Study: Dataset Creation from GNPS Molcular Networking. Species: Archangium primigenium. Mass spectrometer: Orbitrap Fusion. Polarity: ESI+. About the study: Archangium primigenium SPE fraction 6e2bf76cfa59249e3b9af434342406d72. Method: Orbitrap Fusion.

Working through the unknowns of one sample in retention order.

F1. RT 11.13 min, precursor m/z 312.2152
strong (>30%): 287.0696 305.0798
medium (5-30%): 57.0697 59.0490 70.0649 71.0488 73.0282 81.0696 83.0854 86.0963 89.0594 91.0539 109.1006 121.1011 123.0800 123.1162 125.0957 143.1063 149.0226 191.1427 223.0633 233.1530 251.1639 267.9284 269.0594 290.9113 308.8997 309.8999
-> Peaks explained: 123.0800 C8H11O+, 73.0282 C3H5O2+. Ion C17H30NO4+, likely [M+NH4]+ of C17H26O4; structure open. Much of the strong signal is not assigned to this ion.

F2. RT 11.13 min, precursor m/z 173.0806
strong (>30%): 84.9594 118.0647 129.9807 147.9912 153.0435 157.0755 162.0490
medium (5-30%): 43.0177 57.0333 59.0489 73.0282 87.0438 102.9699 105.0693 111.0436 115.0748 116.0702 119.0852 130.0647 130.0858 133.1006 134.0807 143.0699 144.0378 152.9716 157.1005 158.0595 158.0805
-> Small ions: 130.0647 C9H8N+, 118.0647 C8H8N+, 116.0702 C5H10NO2+, 115.0748 C6H11O2+, 111.0436 C6H7O2+, 87.0438 C4H7O2+, 59.0489 C3H7O+, 57.0333 C3H5O+.

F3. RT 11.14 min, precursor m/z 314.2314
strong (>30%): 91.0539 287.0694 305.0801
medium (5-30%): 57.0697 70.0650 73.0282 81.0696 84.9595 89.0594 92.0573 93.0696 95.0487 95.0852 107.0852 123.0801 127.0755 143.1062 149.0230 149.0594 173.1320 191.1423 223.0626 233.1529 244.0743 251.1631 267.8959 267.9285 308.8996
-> Small ions: 143.1062 C8H15O2+, 123.0801 C8H11O+, 107.0852 C8H11+, 95.0852 C7H11+, 91.0539 C7H7+, 89.0594 C4H9O2+, 73.0282 C3H5O2+, 57.0697 C4H9+.

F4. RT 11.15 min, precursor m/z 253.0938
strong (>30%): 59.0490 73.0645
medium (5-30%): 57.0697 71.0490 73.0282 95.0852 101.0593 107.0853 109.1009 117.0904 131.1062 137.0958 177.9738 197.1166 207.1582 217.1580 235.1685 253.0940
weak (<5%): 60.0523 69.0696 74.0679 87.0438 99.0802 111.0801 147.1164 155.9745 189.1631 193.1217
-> Small ions: 131.1062 C7H15O2+, 117.0904 C6H13O2+, 107.0853 C8H11+, 101.0593 C5H9O2+, 73.0645 C4H9O+, 71.0490 C4H7O+, 59.0490 C3H7O+, 57.0697 C4H9+.

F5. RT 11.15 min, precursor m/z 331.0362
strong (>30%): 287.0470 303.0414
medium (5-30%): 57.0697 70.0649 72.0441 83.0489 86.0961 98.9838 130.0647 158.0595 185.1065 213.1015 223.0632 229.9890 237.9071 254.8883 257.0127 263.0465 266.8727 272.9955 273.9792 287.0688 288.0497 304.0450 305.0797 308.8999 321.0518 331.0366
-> Losses from the precursor: CO to 303.0414, CO2 to 287.0470. Small ions: 130.0647 C9H8N+, 86.0961 C5H12N+, 83.0489 C5H7O+, 72.0441 C3H6NO+, 70.0649 C4H8N+, 57.0697 C4H9+.

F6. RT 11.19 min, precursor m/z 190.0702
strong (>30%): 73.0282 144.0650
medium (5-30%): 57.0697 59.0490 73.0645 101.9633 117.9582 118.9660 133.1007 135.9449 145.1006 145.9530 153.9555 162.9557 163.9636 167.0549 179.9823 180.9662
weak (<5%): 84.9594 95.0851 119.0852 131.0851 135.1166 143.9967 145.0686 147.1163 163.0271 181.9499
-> Ion C7H12NO5+, likely [M+H]+ of C7H11NO5; structure open. (p = 0.88)

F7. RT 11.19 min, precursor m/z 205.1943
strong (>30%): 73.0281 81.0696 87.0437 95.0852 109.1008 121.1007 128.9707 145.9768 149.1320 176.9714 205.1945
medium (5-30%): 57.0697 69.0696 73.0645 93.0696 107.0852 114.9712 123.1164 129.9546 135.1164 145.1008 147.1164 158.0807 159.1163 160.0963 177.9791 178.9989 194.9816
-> Main product ions: 149.1320 C11H17+, 135.1164 C10H15+, 121.1007 C9H13+, 109.1008 C8H13+, 95.0852 C7H11+, 81.0696 C6H9+. Composition C15H25+; not identified further. Much of the strong signal is not assigned to this ion.

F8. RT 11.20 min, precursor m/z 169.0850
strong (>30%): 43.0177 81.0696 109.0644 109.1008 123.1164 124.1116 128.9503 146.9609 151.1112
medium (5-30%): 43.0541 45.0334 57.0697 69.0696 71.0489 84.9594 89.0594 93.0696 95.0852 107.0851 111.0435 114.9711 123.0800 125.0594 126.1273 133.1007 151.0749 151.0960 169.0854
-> Peaks explained: 109.0644 C7H9O+, 81.0696 C6H9+. Ion C9H13O3+, likely [M+H]+ of C9H12O3; structure open. (p = 0.96)
